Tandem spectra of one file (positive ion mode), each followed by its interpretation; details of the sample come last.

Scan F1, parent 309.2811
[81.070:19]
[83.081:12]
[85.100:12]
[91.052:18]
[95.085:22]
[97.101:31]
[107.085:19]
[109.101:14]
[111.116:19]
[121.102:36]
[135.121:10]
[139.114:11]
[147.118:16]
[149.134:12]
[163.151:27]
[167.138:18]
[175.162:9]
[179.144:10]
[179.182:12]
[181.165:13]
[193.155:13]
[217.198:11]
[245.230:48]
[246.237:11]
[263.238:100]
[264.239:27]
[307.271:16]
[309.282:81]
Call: Precursor loses C2H6O to 263.238. Small ions: 121.102 C9H13+, 109.101 C8H13+, 107.085 C8H11+, 97.101 C7H13+, 95.085 C7H11+, 81.070 C6H9+. Retention time: 706 s.

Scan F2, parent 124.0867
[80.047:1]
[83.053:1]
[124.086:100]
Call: Ion formula probably C6H10N3+. This scan alone may not settle the call. Retention time: 706 s.

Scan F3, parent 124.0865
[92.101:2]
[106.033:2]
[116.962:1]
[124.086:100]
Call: The ion is C6H10N3+. This scan alone may not settle the call. Retention time: 707 s.

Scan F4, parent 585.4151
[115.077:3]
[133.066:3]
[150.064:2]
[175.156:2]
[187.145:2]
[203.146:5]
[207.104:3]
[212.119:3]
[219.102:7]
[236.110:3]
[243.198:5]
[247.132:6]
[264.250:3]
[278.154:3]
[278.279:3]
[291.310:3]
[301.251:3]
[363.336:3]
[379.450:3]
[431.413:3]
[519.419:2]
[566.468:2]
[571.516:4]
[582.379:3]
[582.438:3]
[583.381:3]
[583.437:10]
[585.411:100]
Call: Ion formula probably C36H57O6+. Retention time: 711 s.

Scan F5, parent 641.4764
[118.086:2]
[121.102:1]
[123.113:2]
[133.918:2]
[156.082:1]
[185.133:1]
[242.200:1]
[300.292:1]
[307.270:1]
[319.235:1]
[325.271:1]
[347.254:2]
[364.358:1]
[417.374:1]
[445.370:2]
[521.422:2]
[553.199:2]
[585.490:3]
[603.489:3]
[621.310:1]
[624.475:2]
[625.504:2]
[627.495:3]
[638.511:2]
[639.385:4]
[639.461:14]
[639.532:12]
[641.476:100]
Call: Ion formula probably C40H65O6+. This scan alone may not settle the call. Retention time: 712 s.

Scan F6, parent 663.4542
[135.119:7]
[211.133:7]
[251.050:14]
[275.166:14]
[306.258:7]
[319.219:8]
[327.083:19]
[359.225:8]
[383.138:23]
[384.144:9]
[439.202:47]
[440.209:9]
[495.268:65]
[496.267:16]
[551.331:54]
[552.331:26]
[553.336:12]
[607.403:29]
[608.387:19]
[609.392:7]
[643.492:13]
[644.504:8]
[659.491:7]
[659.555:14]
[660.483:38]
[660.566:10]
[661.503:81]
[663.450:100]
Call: The ion is C42H64O4P+. Retention time: 712 s.

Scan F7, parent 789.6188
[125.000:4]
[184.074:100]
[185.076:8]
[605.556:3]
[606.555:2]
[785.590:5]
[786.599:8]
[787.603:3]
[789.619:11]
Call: A weak lead: PC 36:1, C44H86NO8P, [M+H]+. What was isolated is the M+1 isotope of that ion. Retention time: 713 s.

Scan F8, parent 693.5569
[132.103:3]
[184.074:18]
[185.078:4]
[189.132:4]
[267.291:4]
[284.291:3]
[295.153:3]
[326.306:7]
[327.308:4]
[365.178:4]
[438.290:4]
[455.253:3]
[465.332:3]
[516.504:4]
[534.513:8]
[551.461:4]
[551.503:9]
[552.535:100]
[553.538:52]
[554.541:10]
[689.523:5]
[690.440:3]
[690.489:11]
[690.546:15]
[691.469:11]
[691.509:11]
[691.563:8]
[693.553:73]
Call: The ion is C37H78N2O7P+. Class: Organic phosphoric acids and derivatives. This scan alone may not settle the call. Retention time: 713 s.
Fragment ions: 693.553 C37H78N2O7P+ precursor; 552.535 C35H70NO3+; 551.503 C35H67O4+; 326.306 C20H40NO2+; 184.074 C5H15NO4P+

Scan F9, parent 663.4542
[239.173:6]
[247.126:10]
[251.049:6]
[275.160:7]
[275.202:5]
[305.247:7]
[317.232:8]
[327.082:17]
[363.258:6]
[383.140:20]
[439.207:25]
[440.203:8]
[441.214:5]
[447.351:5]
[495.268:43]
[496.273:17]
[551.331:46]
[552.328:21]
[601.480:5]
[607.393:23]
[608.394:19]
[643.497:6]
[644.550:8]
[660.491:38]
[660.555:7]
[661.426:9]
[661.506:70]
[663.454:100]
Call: The ion is C42H64O4P+. Retention time: 713 s.

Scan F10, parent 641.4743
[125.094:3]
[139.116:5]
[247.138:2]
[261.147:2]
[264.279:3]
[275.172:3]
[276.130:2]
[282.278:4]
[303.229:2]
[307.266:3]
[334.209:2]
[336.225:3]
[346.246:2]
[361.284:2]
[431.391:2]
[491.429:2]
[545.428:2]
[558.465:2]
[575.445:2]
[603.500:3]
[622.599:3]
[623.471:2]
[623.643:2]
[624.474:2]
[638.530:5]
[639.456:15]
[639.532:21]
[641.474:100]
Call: Ion formula probably C40H65O6+. This scan alone may not settle the call. Retention time: 714 s.

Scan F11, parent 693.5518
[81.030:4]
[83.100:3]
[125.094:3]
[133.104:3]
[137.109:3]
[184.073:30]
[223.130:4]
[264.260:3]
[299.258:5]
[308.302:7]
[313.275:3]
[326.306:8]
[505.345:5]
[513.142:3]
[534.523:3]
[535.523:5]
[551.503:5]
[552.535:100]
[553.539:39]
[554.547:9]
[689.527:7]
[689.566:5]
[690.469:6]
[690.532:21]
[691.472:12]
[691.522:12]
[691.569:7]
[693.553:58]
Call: The ion is C37H78N2O7P+. This scan alone may not settle the call. Retention time: 715 s.
Fragment ions: 693.553 C37H78N2O7P+ precursor; 552.535 C35H70NO3+; 551.503 C35H67O4+; 326.306 C20H40NO2+; 299.258 C18H35O3+; 184.073 C5H15NO4P+

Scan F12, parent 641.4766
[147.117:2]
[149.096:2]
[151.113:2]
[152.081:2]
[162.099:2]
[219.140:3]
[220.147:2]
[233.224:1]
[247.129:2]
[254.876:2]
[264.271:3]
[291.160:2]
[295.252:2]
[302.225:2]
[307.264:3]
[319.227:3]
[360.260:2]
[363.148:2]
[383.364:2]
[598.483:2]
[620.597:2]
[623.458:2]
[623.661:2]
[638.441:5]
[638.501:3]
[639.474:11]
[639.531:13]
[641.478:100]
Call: Ion formula probably C40H65O6+. This scan alone may not settle the call. Retention time: 715 s.

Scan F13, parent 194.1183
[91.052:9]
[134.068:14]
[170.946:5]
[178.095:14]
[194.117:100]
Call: Ion formula probably C11H16NO2+. Retention time: 716 s.

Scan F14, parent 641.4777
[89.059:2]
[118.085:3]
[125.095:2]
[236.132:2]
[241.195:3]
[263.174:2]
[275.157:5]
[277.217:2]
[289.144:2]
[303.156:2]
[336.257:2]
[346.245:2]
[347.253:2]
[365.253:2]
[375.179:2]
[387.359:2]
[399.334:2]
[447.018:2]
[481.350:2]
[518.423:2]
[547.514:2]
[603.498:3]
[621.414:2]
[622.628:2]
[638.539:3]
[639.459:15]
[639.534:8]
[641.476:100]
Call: Ion formula probably C40H65O6+. This scan alone may not settle the call. Retention time: 716 s.

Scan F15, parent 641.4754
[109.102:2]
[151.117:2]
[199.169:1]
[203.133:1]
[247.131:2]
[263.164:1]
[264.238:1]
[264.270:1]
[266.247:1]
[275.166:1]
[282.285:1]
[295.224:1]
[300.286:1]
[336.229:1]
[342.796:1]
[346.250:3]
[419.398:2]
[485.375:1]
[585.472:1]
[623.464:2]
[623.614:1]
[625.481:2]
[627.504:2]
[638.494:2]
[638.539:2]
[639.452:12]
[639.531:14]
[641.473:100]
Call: Ion formula probably C40H65O6+. This scan alone may not settle the call. Retention time: 717 s.

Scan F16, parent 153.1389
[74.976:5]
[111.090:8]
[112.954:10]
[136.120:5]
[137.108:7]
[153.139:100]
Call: The ion is C9H17N2+. Retention time: 720 s.

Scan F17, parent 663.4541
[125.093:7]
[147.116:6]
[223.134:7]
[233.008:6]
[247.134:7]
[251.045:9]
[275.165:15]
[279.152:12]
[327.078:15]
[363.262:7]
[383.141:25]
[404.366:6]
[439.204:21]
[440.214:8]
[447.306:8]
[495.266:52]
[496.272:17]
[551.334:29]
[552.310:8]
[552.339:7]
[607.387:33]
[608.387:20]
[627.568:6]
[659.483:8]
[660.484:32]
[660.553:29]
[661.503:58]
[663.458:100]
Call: The ion is C42H64O4P+. Retention time: 722 s.

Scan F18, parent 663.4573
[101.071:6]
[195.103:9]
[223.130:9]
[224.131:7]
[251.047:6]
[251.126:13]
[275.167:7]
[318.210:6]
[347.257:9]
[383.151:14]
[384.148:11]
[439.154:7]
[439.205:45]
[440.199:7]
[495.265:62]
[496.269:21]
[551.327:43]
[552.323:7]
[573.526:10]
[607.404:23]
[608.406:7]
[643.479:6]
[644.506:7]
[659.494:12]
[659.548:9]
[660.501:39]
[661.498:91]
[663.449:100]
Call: C42H64O4P+; most likely C42H63O4P as [M+H]+. No structure assigned. Retention time: 724 s.

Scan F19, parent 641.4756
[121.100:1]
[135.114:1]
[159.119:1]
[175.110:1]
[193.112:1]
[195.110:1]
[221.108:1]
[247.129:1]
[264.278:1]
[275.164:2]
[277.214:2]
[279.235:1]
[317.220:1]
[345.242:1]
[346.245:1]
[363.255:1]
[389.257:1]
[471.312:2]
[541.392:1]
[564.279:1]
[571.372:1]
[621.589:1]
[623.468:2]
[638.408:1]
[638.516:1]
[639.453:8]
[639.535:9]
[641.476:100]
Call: Ion formula probably C40H65O6+. This scan alone may not settle the call. Retention time: 725 s.

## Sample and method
Sample origin: Mus musculus
Instrument: maXis
Study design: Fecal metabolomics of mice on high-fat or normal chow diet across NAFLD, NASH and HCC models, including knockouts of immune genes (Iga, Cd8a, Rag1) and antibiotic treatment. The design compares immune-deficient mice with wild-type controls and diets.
Run details: health: obese no IgA; extract: ethanol-water (9:1); strain: C57Bl/6; antibiotics: none; method: reverse phase C18, ESI positive, maXis Impact HD; treatment: high-fat diet; material: feces; genotype: Iga knockout; time: 11 months
Data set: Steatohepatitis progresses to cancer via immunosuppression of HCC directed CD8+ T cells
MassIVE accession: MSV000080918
